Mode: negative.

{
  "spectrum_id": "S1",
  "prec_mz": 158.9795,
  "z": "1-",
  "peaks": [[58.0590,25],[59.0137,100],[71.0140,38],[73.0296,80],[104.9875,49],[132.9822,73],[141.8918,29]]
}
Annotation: Likely inorganic or metal-containing ion. This scan alone may not settle the call. It comes off at 14.7 min. Collision energy 53.

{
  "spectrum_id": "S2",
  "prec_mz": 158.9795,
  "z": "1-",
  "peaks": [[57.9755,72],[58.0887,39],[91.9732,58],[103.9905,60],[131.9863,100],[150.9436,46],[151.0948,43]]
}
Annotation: Likely inorganic or metal-containing ion. This scan alone may not settle the call. It comes off at 14.7 min. Collision energy 53.

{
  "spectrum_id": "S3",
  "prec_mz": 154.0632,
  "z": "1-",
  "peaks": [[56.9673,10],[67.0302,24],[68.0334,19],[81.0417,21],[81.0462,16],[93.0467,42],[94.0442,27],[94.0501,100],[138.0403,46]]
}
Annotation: Not annotated. It comes off at 16.0 min. Collision energy 53.

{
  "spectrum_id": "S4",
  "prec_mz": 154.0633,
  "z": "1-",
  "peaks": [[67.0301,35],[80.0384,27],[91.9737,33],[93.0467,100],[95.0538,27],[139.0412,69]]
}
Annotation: Tentative composition C6H8N3O2-. It comes off at 16.1 min. Collision energy 53.
Peak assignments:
67.0301 = C3H3N2- (C3H5NO2 lost)
80.0384 = C4H4N2-•
93.0467 = C5H5N2- (CH3NO2 lost)

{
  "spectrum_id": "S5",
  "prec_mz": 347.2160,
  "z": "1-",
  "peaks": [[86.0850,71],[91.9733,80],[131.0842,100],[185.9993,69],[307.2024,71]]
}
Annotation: Tentative composition C12H27N8O4-. Another ion of the same compound would help confirm this. Much of the strong signal is not assigned to this ion. It comes off at 16.5 min. Collision energy 53.

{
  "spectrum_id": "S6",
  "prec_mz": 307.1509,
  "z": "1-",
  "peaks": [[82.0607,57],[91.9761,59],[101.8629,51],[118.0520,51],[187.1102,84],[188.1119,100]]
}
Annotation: The ion is C12H23N2O7-. This scan alone may not settle the call. Much of the strong signal is not assigned to this ion. It comes off at 18.1 min. Collision energy 53.

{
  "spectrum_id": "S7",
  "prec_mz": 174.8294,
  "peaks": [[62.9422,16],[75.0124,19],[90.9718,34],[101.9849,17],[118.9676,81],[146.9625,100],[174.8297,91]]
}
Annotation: Likely inorganic or metal-containing ion. The spectrum may be mixed. It comes off at 24.2 min. Collision energy 53.

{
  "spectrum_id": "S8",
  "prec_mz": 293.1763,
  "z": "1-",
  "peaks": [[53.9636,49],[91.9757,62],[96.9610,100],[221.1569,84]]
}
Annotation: The ion is C17H25O4-. This scan alone may not settle the call. Much of the strong signal is not assigned to this ion. It comes off at 31.1 min. Collision energy 53.

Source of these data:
Organism: Rattus norvegicus
Instrument: Thermo Q Exactive Orbitrap
Treatment: fluoxetine
Time: 3 weeks treatment
Material: serum
Dose: 15 mg/kg/day
Health: control (group housed)
Sample: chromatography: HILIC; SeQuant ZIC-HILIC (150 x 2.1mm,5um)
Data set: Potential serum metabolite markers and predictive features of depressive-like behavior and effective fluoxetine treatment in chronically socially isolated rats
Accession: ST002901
